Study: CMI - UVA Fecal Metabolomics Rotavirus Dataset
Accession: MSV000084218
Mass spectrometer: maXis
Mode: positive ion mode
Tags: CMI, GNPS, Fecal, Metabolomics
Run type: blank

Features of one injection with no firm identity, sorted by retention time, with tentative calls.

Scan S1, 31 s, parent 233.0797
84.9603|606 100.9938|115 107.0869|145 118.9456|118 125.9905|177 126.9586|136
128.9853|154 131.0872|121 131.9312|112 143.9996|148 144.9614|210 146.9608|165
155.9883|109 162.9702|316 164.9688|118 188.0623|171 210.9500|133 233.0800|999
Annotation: Ion formula probably C11H14NaO4+. Another ion of the same compound would help confirm this. Much of the strong signal is not assigned to this ion.

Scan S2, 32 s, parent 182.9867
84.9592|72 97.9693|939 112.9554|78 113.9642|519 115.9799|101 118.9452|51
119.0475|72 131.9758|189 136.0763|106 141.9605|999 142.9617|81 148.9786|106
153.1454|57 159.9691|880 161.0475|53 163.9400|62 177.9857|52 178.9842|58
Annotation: Reads as inorganic or metal-containing ion. Estimated probability 0.80.

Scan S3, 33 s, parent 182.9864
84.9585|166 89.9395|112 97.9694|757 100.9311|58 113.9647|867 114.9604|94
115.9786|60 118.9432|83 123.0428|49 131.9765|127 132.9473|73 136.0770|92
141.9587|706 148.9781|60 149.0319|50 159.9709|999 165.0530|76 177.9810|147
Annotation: Reads as inorganic or metal-containing ion. Estimated probability 0.80.

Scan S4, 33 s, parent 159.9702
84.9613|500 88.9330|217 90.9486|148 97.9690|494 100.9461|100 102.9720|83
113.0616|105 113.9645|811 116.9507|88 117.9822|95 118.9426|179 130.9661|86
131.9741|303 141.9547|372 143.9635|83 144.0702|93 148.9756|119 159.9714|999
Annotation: Reads as inorganic or metal-containing ion. Estimated probability 0.80.

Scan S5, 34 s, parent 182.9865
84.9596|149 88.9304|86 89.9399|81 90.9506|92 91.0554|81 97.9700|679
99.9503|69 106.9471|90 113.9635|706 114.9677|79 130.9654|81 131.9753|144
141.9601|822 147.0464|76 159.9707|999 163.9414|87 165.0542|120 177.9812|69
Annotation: Reads as inorganic or metal-containing ion. Estimated probability 0.80.

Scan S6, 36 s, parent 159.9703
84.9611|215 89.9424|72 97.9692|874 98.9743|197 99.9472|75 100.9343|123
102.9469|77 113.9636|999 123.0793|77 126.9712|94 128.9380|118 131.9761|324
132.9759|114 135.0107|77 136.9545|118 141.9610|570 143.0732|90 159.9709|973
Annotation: Reads as inorganic or metal-containing ion. Estimated probability 0.80.

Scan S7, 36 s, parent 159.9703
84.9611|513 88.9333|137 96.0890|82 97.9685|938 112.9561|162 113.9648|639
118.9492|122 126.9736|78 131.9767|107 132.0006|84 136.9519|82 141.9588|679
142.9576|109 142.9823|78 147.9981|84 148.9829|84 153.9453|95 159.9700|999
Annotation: Reads as inorganic or metal-containing ion. Estimated probability 0.65.

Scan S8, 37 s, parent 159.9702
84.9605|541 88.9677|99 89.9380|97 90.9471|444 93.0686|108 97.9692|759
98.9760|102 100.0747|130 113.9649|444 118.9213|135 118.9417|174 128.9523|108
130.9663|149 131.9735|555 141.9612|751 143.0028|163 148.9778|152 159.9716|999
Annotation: Reads as inorganic or metal-containing ion. Estimated probability 0.80.

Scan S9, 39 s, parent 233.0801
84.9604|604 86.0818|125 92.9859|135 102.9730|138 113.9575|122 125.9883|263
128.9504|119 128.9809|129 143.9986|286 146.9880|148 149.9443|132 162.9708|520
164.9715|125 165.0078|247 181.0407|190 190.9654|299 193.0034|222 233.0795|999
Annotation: Ion formula probably C11H14NaO4+. Another ion of the same compound would help confirm this. Much of the strong signal is not assigned to this ion.

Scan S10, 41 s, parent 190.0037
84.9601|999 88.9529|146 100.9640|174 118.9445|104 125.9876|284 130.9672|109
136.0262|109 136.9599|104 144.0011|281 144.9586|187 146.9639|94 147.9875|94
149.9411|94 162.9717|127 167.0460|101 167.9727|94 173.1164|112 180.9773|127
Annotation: Reads as inorganic or metal-containing ion. Estimated probability 0.65.

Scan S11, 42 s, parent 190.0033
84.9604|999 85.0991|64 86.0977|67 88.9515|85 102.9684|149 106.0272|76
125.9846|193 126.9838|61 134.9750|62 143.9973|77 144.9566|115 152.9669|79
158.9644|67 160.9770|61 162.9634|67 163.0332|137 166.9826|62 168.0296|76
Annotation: Reads as inorganic or metal-containing ion. Estimated probability 0.65.

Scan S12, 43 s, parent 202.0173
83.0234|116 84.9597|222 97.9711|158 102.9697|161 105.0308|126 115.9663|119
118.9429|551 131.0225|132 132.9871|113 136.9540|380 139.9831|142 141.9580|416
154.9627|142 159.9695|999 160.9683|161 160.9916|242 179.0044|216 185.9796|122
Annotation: Reads as inorganic or metal-containing ion. Estimated probability 0.65.

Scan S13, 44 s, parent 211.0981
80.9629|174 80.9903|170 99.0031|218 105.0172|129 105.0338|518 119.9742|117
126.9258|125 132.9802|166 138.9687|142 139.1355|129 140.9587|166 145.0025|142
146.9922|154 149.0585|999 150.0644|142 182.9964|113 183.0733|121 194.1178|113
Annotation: Ion formula C11H15O4+; adduct and structure open. A better scan would help confirm this.

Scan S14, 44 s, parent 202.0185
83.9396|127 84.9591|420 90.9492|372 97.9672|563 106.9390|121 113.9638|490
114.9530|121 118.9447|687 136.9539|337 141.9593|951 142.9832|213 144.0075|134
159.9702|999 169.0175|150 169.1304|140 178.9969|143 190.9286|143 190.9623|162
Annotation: Reads as inorganic or metal-containing ion. Estimated probability 0.65.

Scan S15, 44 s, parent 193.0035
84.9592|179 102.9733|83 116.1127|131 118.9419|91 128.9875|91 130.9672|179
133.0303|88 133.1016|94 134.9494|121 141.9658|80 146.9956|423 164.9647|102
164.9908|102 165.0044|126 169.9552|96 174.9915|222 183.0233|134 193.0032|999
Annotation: Precursor loses CH2O2 + H2O to 128.9875.
